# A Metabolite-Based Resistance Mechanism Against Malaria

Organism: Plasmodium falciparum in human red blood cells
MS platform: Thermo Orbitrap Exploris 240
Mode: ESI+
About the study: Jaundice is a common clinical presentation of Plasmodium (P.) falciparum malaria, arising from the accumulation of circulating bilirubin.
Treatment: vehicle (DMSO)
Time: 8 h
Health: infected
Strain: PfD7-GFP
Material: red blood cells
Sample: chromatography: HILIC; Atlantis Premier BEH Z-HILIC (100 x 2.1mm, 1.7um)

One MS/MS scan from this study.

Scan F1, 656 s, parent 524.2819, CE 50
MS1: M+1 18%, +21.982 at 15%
70.0651	999	C4H8N+
92.0201	173
110.0712	845	C5H8N3+
141.1029	201	C7H13N2O+
156.0763	789	C6H10N3O2+
199.1082	317	C9H15N2O3+
520.5175	177
Annotation: Likely formula C23H37N7O7 ([M+H]+, ion C23H38N7O7+). Class: Polypeptides. This scan alone may not settle the call.
Ranked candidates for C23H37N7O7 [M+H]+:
- CC(NC(=O)C1CCCN1C(=O)C(N)C(C)O)C(=O)NC(C(=O)NC(Cc1cnc[nH]1)C(=O)O)C(C)C (in silico), p=15%
- other, p=85%
